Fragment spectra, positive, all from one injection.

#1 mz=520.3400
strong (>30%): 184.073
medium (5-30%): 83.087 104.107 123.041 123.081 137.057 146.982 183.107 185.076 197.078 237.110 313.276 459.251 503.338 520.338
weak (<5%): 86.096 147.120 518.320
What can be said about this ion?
Tentatively the lipid LPC 18:2 (C26H50NO7P, [M+H]+). (p = 0.51). RT 6.9 min.
Peaks: 520.338 = precursor; 313.276 = C19H37O3+; 184.073 = C5H15NO4P+; 123.081 = C8H11O+; 104.107 = C5H14NO+; 86.096 = C5H12N+; 83.087 = C6H11+

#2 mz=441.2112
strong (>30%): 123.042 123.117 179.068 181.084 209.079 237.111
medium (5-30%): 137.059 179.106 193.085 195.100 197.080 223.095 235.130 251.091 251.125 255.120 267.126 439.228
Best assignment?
C20H34NaO9+; most likely C20H34O9 as [M+Na]+. No structure assigned. This scan alone may not settle the call. (p = 0.81). RT 10.3 min.
Peaks: 251.125 = C12H20NaO4+; 251.091 = C11H16NaO5+; 237.111 = C11H18NaO4+; 223.095 = C10H16NaO4+; 209.079 = C9H14NaO4+; 197.080 = C8H14NaO4+; 195.100 = C9H16NaO3+; 193.085 = C9H14NaO3+; 181.084 = C8H14NaO3+; 179.106 = C9H16NaO2+; 179.068 = C8H12NaO3+; 123.117 = C9H15+; 123.042 = C5H8NaO2+

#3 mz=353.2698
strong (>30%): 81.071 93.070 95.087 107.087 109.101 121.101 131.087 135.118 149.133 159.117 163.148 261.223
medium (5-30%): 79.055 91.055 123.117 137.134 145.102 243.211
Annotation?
Tentatively the lipid MG 18:3 (C21H36O4, [M+H]+). (p = 0.50). RT 7.7 min.
Peaks: 261.223 = C18H29O+ loss of C3H8O3; 163.148 = C12H19+; 159.117 = C12H15+; 149.133 = C11H17+; 145.102 = C11H13+; 135.118 = C10H15+; 131.087 = C10H11+; 123.117 = C9H15+; 121.101 = C9H13+; 109.101 = C8H13+; 107.087 = C8H11+; 95.087 = C7H11+; 93.070 = C7H9+; 91.055 = C7H7+; 81.071 = C6H9+; 79.055 = C6H7+

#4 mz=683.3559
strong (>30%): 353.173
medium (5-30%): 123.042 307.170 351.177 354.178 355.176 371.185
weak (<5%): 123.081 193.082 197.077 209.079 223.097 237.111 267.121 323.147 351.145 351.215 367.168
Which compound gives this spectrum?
Tentative composition C40H52NaO8+. (p = 0.54). RT 6.6 min.
Peaks: 371.185 = C20H28NaO5+; 353.173 = C20H26NaO4+; 351.177 = C26H23O+; 307.170 = C21H23O2+; 267.121 = C12H20NaO5+; 237.111 = C11H18NaO4+; 209.079 = C9H14NaO4+; 123.042 = C5H8NaO2+

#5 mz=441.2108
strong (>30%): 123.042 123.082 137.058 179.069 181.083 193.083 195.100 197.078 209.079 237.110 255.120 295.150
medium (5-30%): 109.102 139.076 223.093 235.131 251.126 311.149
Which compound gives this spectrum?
C20H34NaO9+; most likely C20H34O9 as [M+Na]+. No structure assigned. This scan alone may not settle the call. (p = 0.81). RT 10.7 min.
Peaks: 255.120 = C11H20NaO5+; 251.126 = C12H20NaO4+; 237.110 = C11H18NaO4+; 235.131 = C12H20NaO3+; 209.079 = C9H14NaO4+; 195.100 = C9H16NaO3+; 179.069 = C8H12NaO3+; 139.076 = C8H11O2+; 137.058 = C6H10NaO2+; 123.082 = C8H11O+; 123.042 = C5H8NaO2+; 109.102 = C8H13+

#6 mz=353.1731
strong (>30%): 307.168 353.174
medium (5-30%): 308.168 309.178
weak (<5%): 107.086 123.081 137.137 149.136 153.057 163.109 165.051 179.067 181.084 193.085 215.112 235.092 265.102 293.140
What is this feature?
C20H26NaO4+; most likely C20H26O4 as [M+Na]+. No structure assigned. (p = 0.75). RT 6.6 min.
Peaks: 353.174 = precursor; 307.168 = C19H24NaO2+ loss of CH2O2; 123.081 = C8H11O+; 107.086 = C8H11+

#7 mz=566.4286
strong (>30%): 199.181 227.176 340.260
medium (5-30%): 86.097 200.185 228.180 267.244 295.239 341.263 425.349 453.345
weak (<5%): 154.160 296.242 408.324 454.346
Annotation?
[M+H]+ of C30H55N5O5; a weak lead is Viscumamide, CCC(C)C1NC(=O)C(CC(C)C)NC(=O)C(C(C)CC)NC(=O)C(CC(C)C)NC(=O)C(CC(C)C)NC1=O or something close to it. Likely class: Carboxylic acids and derivatives. (p = 0.52). RT 7.1 min.
Peaks: 453.345 = C24H45N4O4+; 425.349 = C23H45N4O3+; 408.324 = C23H42N3O3+; 340.260 = C18H34N3O3+; 295.239 = C17H31N2O2+; 267.244 = C16H31N2O+; 227.176 = C12H23N2O2+; 199.181 = C11H23N2O+; 86.097 = C5H12N+
Ranked candidates for C30H55N5O5 [M+H]+: CC(C)CC1NC(=O)C(CC(C)C)NC(=O)C(CC(C)C)NC(=O)C(CC(C)C)NC(=O)C(CC(C)C)NC1=O: 0.19; Viscumamide, CCC(C)C1NC(=O)C(CC(C)C)NC(=O)C(C(C)CC)NC(=O)C(CC(C)C)NC(=O)C(CC(C)C)NC1=O: 0.13; Clavatustide C, CCC(C)C1NC(=O)C(CC(C)C)NC(=O)C(CC(C)C)NC(=O)C(CC(C)C)NC(=O)C(C(C)CC)NC1=O: 0.07; Cyclo-(L-Ile-Leu-Leu-Leu-Leu), CCC(C)C1NC(=O)C(CC(C)C)NC(=O)C(CC(C)C)NC(=O)C(CC(C)C)NC(=O)C(CC(C)C)NC1=O: 0.07; not listed: 0.54

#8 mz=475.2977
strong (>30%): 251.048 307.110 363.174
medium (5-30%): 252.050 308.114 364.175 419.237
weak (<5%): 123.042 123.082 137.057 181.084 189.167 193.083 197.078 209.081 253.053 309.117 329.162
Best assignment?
C28H44O4P+; most likely C28H43O4P as [M+H]+. No structure assigned. Likely class: Organic phosphoric acids and derivatives. (p = 0.88). RT 8.3 min.
Peaks: 419.237 = C24H36O4P+ loss of C4H8; 363.174 = C20H28O4P+; 307.110 = C16H20O4P+; 251.048 = C12H12O4P+
Ranked candidates for C28H43O4P [M+H]+: bis(2,4-ditert-butylphenyl) hydrogen phosphate, CC(C)(C)c1ccc(OP(=O)(O)Oc2ccc(C(C)(C)C)cc2C(C)(C)C)c(C(C)(C)C)c1: 0.30; bis(2,6-ditert-butylphenyl) hydrogen phosphate, CC(C)(C)c1cccc(C(C)(C)C)c1OP(=O)(O)Oc1c(C(C)(C)C)cccc1C(C)(C)C: 0.07; CC(C)(C)CC(C)(C)c1ccc(OP(=O)(O)Oc2ccc(C(C)(C)CC(C)(C)C)cc2)cc1: 0.04; bis(3,5-ditert-butylphenyl) hydrogen phosphate, CC(C)(C)c1cc(OP(=O)(O)Oc2cc(C(C)(C)C)cc(C(C)(C)C)c2)cc(C(C)(C)C)c1: 0.03; not listed: 0.56

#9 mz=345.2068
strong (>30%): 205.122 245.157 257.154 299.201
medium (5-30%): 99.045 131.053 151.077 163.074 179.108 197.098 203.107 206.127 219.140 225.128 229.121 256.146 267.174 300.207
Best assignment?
C21H29O4+; most likely C21H28O4 as [M+H]+. No structure assigned. RT 6.8 min.

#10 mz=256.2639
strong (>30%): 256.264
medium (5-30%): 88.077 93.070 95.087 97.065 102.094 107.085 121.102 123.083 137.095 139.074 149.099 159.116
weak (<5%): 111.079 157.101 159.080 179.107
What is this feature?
The ion is C16H34NO+. This scan alone may not settle the call. RT 8.2 min.

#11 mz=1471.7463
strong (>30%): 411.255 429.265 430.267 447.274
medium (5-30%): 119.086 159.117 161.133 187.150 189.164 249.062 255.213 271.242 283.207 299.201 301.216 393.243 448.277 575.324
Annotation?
By mass alone: 161.133 C12H17+, 119.086 C9H11+. Formula: undetermined. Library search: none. RT 5.6 min.

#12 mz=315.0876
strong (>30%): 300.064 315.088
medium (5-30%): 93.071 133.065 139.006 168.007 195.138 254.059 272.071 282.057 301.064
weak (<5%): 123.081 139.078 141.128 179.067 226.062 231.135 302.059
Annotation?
C17H15O6+; most likely C17H14O6 as [M+H]+. No structure assigned. (p = 0.81). RT 5.6 min.
Peaks: 315.088 = precursor; 300.064 = C16H12O6+•; 254.059 = C15H10O4+•; 168.007 = C7H4O5+•; 133.065 = C9H9O+; 93.071 = C7H9+

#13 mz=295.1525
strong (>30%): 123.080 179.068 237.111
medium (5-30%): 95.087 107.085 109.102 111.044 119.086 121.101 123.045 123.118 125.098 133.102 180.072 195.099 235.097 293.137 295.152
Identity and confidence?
By mass alone: 133.102 C10H13+, 121.101 C9H13+, 119.086 C9H11+, 109.102 C8H13+. Formula: undetermined. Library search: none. RT 10.9 min.

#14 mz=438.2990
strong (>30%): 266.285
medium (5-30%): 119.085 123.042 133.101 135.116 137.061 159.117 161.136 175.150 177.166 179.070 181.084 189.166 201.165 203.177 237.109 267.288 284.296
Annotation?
Tentatively the lipid LPE O-16:1 (C21H44NO6P, [M+H]+). (p = 0.63). RT 7.2 min.
Peaks: 284.296 = C18H38NO+; 266.285 = C18H36N+; 201.165 = C15H21+; 175.150 = C13H19+; 159.117 = C12H15+; 137.061 = C8H9O2+; 133.101 = C10H13+

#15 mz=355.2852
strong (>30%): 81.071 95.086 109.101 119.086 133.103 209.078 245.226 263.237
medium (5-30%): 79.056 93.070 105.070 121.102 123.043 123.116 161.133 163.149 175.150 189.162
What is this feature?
The ion is C21H39O4+. (p = 1.00). RT 8.1 min.
Peaks: 245.226 = C18H29+; 163.149 = C12H19+; 161.133 = C12H17+; 121.102 = C9H13+; 119.086 = C9H11+; 109.101 = C8H13+; 105.070 = C8H9+; 95.086 = C7H11+; 93.070 = C7H9+; 81.071 = C6H9+; 79.056 = C6H7+

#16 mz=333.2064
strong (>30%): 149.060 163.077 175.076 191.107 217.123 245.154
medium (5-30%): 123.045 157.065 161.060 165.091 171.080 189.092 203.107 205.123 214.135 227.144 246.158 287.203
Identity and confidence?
Tentatively Carnosic acid, CC(C)c1cc2c(c(O)c1O)C1(C(=O)O)CCCC(C)(C)C1CC2 (C20H28O4, [M+H]+). Likely class: Prenol lipids. (p = 0.52). RT 7.1 min.
Peaks: 287.203 = C19H27O2+ loss of CH2O2; 245.154 = C16H21O2+ loss of C4H8O2; 227.144 = C16H19O+; 217.123 = C14H17O2+; 205.123 = C13H17O2+; 203.107 = C13H15O2+; 191.107 = C12H15O2+; 189.092 = C12H13O2+; 175.076 = C11H11O2+; 171.080 = C12H11O+; 165.091 = C10H13O2+; 163.077 = C10H11O2+; 161.060 = C10H9O2+; 157.065 = C11H9O+; 149.060 = C9H9O2+; 123.045 = C7H7O2+
Ranked candidates for C20H28O4 [M+H]+: Carnosic acid, CC(C)c1cc2c(c(O)c1O)C1(C(=O)O)CCCC(C)(C)C1CC2: 0.52; CC(C)c1cc(O)c2c(c1O)CCC1C(C)(C)CCCC21C(=O)O: 0.09; CC(C)c1cc2c(c(O)c1O)C1(OC=O)CCCC(C)(C)C1CC2: 0.09; not listed: 0.30

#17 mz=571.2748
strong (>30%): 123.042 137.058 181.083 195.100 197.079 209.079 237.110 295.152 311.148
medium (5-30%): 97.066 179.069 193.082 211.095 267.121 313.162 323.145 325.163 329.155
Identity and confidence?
By mass alone: 97.066 C6H9O+. Formula: undetermined. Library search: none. RT 10.7 min.

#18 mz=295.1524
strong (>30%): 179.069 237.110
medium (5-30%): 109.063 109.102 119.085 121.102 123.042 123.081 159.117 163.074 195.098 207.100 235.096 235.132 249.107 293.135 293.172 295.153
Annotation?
Tentative composition C14H24NaO5+. This scan alone may not settle the call. (p = 0.76). RT 10.4 min.
Peaks: 295.153 = precursor; 237.110 = C11H18NaO4+ loss of C3H6O; 235.132 = C12H20NaO3+ loss of C2H4O2; 235.096 = C11H16NaO4+ loss of C3H8O; 207.100 = C10H16NaO3+ loss of C4H8O2; 179.069 = C8H12NaO3+; 163.074 = C8H12NaO2+; 159.117 = C12H15+; 123.081 = C8H11O+; 123.042 = C5H8NaO2+; 121.102 = C9H13+; 119.085 = C9H11+; 109.102 = C8H13+; 109.063 = C5H10NaO+
Ranked candidates for C14H24O5 [M+Na]+: 1,2-bis[(4S)-2,2-dimethyl-1,3-dioxolan-4-yl]but-3-en-2-ol, C=CC(O)(CC1COC(C)(C)O1)C1COC(C)(C)O1: 0.12; not listed: 0.88

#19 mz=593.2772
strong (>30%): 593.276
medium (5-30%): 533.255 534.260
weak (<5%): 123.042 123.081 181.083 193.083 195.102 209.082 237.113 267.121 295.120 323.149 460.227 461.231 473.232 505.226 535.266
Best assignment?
Tentative composition C35H37N4O5+. Likely class: Tetrapyrroles and derivatives. (p = 0.52). RT 8.7 min.
Peaks: 593.276 = precursor; 533.255 = C33H33N4O3+ loss of C2H4O2; 505.226 = C31H29N4O3+ loss of C4H8O2; 323.149 = C15H21N3O5+•; 295.120 = C16H15N4O2+; 237.113 = C13H17O4+; 195.102 = C11H15O3+; 193.083 = C6H13N2O5+; 181.083 = C5H13N2O5+; 123.081 = C8H11O+; 123.042 = C5H5N3O+•

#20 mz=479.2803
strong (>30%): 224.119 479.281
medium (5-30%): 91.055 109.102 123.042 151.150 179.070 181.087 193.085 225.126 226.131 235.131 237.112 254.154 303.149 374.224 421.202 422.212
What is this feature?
By mass alone: 109.102 C8H13+, 91.055 C7H7+. Formula: undetermined. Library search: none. RT 10.9 min.

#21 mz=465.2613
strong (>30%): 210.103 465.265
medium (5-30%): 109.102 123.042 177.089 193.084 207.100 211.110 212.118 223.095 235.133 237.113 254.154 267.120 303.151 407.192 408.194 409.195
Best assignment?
By mass alone: 109.102 C8H13+. Formula: undetermined. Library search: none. RT 10.7 min.

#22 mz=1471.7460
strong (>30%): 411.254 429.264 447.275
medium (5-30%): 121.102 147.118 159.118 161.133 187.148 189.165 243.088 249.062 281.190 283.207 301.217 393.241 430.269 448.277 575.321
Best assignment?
By mass alone: 161.133 C12H17+, 159.118 C12H15+, 147.118 C11H15+. Formula: undetermined. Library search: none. RT 5.7 min.

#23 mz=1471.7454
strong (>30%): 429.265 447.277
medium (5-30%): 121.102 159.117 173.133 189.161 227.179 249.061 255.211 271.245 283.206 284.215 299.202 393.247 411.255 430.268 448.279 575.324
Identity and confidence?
By mass alone: 173.133 C13H17+, 159.117 C12H15+, 121.102 C9H13+. Formula: undetermined. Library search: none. RT 5.6 min.

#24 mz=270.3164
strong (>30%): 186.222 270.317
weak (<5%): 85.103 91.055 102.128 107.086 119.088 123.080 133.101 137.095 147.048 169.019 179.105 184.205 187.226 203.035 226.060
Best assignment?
The ion is C18H40N+. This scan alone may not settle the call. (p = 0.97). RT 6.7 min.
Peaks: 270.317 = precursor; 186.222 = C12H28N+ loss of C6H12; 102.128 = C6H16N+

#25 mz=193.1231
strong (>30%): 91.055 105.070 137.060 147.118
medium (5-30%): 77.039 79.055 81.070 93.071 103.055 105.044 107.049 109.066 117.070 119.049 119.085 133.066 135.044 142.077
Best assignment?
Tentatively Senkyunolide A, CCCCC1OC(=O)C2=C1CCC=C2 (C12H16O2, [M+H]+). (p = 0.57). RT 5.8 min.
Peaks: 147.118 = C11H15+ loss of CH2O2; 137.060 = C8H9O2+ loss of C4H8; 135.044 = C8H7O2+ loss of C4H10; 133.066 = C9H9O+ loss of C3H8O; 119.085 = C9H11+ loss of C3H6O2; 119.049 = C8H7O+ loss of C4H10O; 117.070 = C9H9+ loss of C3H8O2; 109.066 = C7H9O+ loss of C5H8O; 107.049 = C7H7O+ loss of C5H10O; 105.070 = C8H9+ loss of C4H8O2; 103.055 = C8H7+ loss of C4H10O2; 93.071 = C7H9+; 91.055 = C7H7+; 81.070 = C6H9+; 79.055 = C6H7+; 77.039 = C6H5+
Ranked candidates for C12H16O2 [M+H]+: Senkyunolide A, CCCCC1OC(=O)C2=C1CCC=C2: 0.57; 3-butan-2-yl-4,5-dihydro-3H-2-benzofuran-1-one, CCC(C)C1OC(=O)C2=C1CCC=C2: 0.05; not listed: 0.38

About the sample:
Organism listed for the study: Homo sapiens
Acquired on: maXis
Study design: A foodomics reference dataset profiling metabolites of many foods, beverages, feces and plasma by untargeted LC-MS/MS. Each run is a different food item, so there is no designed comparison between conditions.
Material: CIAO_food_mix
Extract: ethanol
Method: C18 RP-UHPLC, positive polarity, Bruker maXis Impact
Project: CIAO C18-LC-MS/MS Positive Polarity
Keywords: fecal, plasma, food
Accession: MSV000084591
